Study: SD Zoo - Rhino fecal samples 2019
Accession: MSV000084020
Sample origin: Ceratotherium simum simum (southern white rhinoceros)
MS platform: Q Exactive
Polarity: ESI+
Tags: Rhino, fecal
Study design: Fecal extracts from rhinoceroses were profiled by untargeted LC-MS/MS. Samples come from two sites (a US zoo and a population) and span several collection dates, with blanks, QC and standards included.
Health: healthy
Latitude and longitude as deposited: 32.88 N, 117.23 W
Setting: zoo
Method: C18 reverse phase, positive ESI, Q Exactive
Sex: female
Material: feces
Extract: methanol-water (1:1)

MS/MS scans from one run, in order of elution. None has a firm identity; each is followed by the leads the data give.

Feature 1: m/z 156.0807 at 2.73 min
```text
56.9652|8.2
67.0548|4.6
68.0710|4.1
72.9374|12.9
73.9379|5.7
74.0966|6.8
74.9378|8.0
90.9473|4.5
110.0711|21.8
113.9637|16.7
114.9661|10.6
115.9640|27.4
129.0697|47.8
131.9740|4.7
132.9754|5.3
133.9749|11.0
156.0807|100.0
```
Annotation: Best ion formula, uncertain: C11H10N+. May be an in-source fragment.

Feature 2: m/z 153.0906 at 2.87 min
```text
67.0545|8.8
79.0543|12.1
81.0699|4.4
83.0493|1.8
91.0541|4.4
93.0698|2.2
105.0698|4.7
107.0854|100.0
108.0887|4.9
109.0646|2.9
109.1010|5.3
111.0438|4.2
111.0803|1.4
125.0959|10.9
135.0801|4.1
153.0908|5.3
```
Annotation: Ion formula C9H13O2+; adduct and structure open. This scan alone may not settle the call.
Peak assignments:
- m/z 153.0908 C9H13O2+ (precursor)
- m/z 135.0801 C9H11O+ loss of H2O
- m/z 125.0959 C8H13O+ loss of CO
- m/z 111.0438 C6H7O2+ loss of C3H6
- m/z 109.1010 C8H13+ loss of CO2
- m/z 107.0854 C8H11+ loss of CH2O2
- m/z 105.0698 C8H9+ loss of CH4O2
- m/z 91.0541 C7H7+ loss of C2H6O2
- m/z 81.0699 C6H9+ loss of C3H4O2
- m/z 79.0543 C6H7+ loss of C3H6O2
- m/z 67.0545 C5H7+ loss of C4H6O2

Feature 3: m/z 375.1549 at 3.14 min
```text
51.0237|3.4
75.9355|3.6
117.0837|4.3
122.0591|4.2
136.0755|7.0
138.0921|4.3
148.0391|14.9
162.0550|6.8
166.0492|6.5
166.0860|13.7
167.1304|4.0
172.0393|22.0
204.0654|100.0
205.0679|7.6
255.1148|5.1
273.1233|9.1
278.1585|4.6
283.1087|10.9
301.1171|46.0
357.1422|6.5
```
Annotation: Likely formula C19H22N2O6 ([M+H]+, ion C19H23N2O6+).
Peak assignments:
- m/z 273.1233 C15H17N2O3+ loss of C4H6O3
- m/z 204.0654 C11H10NO3+ loss of C8H13NO3
- m/z 172.0393 C10H6NO2+
- m/z 166.0860 C9H12NO2+
- m/z 166.0492 C8H8NO3+
- m/z 162.0550 C9H8NO2+
- m/z 148.0391 C8H6NO2+
- m/z 138.0921 C8H12NO+
- m/z 136.0755 C8H10NO+
- m/z 122.0591 C7H8NO+

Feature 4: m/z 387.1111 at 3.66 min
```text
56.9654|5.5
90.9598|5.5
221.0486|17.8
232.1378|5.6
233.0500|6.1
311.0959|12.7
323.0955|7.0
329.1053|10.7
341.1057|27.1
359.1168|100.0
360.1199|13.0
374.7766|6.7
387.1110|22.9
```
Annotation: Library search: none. Candidate ion formulas, none certain: C17H25O6P2+ (score 0.24, explains 70%). Losses from the precursor: CO to 359.1168, CH2O2 to 341.1057.

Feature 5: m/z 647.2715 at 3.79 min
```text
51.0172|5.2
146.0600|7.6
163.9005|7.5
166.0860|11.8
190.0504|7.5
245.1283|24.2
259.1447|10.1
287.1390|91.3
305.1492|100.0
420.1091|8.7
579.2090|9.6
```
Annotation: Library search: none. Candidate ion formulas, none certain: C37H40N2NaO7+ (score 0.27, explains 89%).

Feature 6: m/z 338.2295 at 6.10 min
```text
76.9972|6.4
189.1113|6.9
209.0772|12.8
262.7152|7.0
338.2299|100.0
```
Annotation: Ion formula C17H33NNaO4+; adduct and structure open. Another ion of the same compound would help confirm this.

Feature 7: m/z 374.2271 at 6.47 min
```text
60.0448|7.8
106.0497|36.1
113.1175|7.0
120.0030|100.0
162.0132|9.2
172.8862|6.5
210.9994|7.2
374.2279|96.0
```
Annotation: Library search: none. No confident formula. By mass alone: 106.0497 C3H8NO3+, 60.0448 C2H6NO+.

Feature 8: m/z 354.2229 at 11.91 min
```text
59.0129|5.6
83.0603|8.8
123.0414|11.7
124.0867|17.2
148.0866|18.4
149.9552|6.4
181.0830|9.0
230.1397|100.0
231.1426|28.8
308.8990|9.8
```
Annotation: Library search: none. No confident formula. By mass alone: 148.0866 C8H10N3+, 124.0867 C6H10N3+, 83.0603 C4H7N2+, 59.0129 C2H3O2+.
